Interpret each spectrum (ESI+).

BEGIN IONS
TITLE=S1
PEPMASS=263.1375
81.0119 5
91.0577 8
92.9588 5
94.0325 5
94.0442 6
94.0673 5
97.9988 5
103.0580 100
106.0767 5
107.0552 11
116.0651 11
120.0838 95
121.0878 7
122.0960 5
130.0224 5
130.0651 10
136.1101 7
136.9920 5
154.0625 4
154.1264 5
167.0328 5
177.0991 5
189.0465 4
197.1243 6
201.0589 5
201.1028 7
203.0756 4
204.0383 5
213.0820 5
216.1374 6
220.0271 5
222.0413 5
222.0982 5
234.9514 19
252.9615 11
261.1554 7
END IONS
Ion formula probably C14H19N2O3+. Some main peaks are unassigned, so the spectrum may be mixed. Eluted at 187 s.

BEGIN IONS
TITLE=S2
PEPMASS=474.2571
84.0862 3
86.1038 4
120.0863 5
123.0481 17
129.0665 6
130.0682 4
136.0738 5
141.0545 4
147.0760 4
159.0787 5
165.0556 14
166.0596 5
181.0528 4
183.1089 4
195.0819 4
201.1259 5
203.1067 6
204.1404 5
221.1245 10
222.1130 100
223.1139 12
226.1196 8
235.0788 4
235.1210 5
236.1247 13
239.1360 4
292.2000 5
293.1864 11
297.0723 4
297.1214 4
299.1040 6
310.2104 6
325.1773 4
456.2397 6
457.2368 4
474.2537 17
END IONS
Tentatively Di-dihydrocaffeoyl spermidine, O=C(CCc1ccc(O)c(O)c1)NCCCCNCCCNC(=O)CCc1ccc(O)c(O)c1 or a related isomer (C25H35N3O6, [M+H]+). Estimated probability 0.58. Eluted at 187 s.
Annotated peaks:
  129.0665 C5H9N2O2+
  165.0556 C9H9O3+
  201.1259 C9H17N2O3+
  204.1404 C13H18NO+
  222.1130 C12H16NO3+
  226.1196 C10H16N3O3+
  236.1247 C8H18N3O5+
  293.1864 C16H25N2O3+
  299.1040 C16H15N2O4+
Ranked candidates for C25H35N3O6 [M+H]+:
  Di-dihydrocaffeoyl spermidine, O=C(CCc1ccc(O)c(O)c1)NCCCCNCCCNC(=O)CCc1ccc(O)c(O)c1 0.18
  NCCCCN(CCCNC(=O)CCc1ccc(O)c(O)c1)C(=O)CCc1ccc(O)c(O)c1 0.08
  NCCCN(CCCCNC(=O)CCc1ccc(O)c(O)c1)C(=O)CCc1ccc(O)c(O)c1 0.06
  something else 0.68

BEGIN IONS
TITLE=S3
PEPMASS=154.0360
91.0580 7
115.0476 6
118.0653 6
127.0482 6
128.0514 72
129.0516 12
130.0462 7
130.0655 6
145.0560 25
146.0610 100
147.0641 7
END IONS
Unassigned. Eluted at 188 s.

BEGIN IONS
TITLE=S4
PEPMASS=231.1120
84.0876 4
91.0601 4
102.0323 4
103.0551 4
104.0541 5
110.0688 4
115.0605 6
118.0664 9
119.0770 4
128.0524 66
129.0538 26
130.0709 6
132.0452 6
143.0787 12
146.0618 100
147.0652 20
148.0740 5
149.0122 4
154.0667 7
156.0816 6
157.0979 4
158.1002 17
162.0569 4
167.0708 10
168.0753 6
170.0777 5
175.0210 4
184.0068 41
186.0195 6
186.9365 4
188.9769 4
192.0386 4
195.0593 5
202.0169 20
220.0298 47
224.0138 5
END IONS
C13H15N2O2+; most likely C13H14N2O2 as [M+H]+. No structure assigned. Some main peaks are unassigned, so the spectrum may be mixed. Eluted at 189 s.

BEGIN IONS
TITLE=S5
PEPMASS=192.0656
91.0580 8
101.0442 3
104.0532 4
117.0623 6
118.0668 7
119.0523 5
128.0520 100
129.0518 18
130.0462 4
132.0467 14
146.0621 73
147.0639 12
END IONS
Ion formula probably C10H10NO3+. Another ion of the same compound would help confirm this. Some main peaks are unassigned, so the spectrum may be mixed. Eluted at 189 s.

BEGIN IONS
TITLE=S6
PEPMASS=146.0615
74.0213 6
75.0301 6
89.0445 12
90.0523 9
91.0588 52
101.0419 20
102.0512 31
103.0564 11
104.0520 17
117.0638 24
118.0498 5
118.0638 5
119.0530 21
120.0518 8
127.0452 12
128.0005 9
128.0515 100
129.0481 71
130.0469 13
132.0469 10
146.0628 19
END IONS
Ion formula probably C6H12NOS+. May be an in-source fragment. Eluted at 192 s.

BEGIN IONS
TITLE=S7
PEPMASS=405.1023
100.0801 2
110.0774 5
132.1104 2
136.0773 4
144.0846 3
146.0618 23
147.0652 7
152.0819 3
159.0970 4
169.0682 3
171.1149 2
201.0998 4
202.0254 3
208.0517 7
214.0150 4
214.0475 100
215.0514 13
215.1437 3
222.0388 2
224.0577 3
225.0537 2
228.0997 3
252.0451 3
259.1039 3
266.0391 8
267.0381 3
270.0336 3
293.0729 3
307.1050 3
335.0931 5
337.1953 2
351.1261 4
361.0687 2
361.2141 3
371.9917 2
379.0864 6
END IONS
Ion formula probably C20H18N2NaO6+. Estimated probability 0.52. Eluted at 193 s.
Annotated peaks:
  146.0618 C9H8NO+
  214.0475 C10H9NNaO3+

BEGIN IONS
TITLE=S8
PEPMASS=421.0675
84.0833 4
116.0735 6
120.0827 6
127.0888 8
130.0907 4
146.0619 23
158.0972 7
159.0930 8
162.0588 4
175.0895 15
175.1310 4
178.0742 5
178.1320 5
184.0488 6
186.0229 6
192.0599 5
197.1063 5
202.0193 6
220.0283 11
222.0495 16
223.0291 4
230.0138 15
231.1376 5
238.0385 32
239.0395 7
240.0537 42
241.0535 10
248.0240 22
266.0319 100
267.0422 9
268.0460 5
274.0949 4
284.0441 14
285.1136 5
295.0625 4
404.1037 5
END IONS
Fragments with one fitting formula: 158.0972 C11H12N+, 120.0827 C8H10N+. Ranked ion formulas (unconfirmed): C18H17N2O8S+, score 0.20. Eluted at 193 s.

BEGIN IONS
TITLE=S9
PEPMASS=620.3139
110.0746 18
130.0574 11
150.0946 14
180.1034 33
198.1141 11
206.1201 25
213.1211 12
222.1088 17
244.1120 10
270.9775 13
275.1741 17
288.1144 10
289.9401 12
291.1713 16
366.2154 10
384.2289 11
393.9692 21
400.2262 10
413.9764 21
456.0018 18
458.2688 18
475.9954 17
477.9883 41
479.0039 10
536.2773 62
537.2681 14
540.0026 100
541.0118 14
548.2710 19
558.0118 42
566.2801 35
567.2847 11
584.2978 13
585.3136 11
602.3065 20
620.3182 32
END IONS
Mass differences fit 2 H2O to 584.2978, C6H10O5 to 458.2688. Eluted at 194 s.

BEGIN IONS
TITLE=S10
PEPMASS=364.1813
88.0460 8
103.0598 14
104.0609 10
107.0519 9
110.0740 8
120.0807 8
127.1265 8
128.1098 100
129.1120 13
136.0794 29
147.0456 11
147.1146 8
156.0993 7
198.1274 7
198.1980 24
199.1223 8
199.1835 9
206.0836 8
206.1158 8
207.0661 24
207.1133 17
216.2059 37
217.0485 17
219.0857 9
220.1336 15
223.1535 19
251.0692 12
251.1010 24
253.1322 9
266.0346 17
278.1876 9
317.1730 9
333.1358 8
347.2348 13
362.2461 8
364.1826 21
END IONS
Ion formula probably C16H27N3NaO5+. Another ion of the same compound would help confirm this. Eluted at 194 s.

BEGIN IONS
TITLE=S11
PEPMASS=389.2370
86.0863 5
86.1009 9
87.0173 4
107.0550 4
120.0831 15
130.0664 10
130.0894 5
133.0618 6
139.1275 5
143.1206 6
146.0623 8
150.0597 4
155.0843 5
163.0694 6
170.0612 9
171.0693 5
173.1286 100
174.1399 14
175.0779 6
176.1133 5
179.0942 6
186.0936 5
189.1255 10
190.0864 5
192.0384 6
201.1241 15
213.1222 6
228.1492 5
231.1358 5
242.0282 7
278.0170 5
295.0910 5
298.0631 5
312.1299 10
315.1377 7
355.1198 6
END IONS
Ion formula probably C17H33N4O6+. Estimated probability 0.53. Eluted at 195 s.
Annotated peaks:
  130.0664 C9H8N+
  133.0618 C4H9N2O3+
  170.0612 C11H8NO+
  173.1286 C8H17N2O2+
  174.1399 C13H18+•
  179.0942 C8H11N4O+
  186.0936 C12H12NO+
  189.1255 C8H17N2O3+
  190.0864 C11H12NO2+
  201.1241 C9H17N2O3+
  213.1222 C5H17N4O5+
  228.1492 C14H18N3+
  231.1358 C10H19N2O4+
Ranked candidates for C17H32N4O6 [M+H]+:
  CCC(C)C(NC(=O)C(N)CO)C(=O)NC(C(=O)NC(C)C(=O)O)C(C)C 0.14
  something else 0.86

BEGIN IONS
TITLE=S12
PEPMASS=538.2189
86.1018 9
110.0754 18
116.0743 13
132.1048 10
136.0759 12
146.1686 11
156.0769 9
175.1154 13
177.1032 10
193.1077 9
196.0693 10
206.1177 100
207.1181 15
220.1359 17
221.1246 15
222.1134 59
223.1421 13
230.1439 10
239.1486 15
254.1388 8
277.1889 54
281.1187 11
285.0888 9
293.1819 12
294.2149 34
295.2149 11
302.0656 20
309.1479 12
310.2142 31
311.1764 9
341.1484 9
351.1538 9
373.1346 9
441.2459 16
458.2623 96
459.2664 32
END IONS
C25H36N3O8S+; most likely C25H35N3O8S as [M+H]+. No structure assigned. Estimated probability 0.80. Eluted at 195 s.
Annotated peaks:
  136.0759 C8H10NO+
  156.0769 C6H10N3O2+
  175.1154 C9H19OS+
  177.1032 C10H13N2O+
  193.1077 C8H17O5+
  206.1177 C12H16NO2+
  220.1359 C13H18NO2+
  221.1246 C13H19NS+•
  222.1134 C12H16NO3+
  230.1439 C14H18N2O+•
  254.1388 C13H20NO4+
  285.0888 C15H13N2O4+
  310.2142 C16H28N3O3+
  311.1764 C19H23N2O2+
  373.1346 C17H25O7S+

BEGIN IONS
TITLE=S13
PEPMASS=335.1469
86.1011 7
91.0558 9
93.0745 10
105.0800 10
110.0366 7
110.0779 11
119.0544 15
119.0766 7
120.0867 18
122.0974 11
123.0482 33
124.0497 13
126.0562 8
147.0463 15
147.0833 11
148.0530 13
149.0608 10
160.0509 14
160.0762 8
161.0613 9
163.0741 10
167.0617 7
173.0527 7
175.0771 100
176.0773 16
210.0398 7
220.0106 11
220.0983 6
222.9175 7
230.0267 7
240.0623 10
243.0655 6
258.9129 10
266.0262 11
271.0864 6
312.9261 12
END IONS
C18H23O6+; most likely C18H22O6 as [M+H]+. No structure assigned. Some main peaks are unassigned, so the spectrum may be mixed. Eluted at 196 s.

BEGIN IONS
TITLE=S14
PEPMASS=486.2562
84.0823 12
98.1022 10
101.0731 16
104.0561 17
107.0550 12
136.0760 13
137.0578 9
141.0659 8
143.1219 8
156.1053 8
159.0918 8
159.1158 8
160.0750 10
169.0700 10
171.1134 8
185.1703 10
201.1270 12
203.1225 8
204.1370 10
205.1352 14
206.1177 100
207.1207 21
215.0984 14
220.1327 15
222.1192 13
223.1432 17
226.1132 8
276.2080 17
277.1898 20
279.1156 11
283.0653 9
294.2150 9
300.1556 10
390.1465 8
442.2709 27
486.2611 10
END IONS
Mass differences fit CO2 to 442.2709. Fragments with one fitting formula: 84.0823 C5H10N+. Eluted at 197 s.

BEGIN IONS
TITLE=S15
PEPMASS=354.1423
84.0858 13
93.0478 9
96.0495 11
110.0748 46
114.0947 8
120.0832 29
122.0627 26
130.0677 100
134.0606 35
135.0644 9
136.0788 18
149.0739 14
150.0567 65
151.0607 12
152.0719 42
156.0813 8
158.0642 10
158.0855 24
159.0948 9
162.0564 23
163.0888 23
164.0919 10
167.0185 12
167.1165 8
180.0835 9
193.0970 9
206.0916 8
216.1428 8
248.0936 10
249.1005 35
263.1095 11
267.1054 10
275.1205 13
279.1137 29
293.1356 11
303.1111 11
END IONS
Ion formula probably C19H20N3O4+. A better scan would help confirm this. Some main peaks are unassigned, so the spectrum may be mixed. Eluted at 198 s.

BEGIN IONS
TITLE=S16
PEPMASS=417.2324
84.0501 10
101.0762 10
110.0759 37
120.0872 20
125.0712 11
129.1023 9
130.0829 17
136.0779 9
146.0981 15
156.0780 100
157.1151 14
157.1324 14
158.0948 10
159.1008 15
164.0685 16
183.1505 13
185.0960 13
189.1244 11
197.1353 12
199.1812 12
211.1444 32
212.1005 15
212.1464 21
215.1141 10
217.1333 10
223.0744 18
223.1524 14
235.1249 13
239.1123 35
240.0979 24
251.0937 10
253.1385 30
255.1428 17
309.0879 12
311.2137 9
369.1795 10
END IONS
Fragments with one fitting formula: 146.0981 C10H12N+. Eluted at 198 s.

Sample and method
Sample origin: Mus musculus
Instrument: maXis 4G
Time: time point 3
Material: feces
Extract: methanol-water (7:3)
Treatment: phenylalanocholic, leucocholic and tyrosocholic acid gavage
Data set: Bile acids gavage experiment
MassIVE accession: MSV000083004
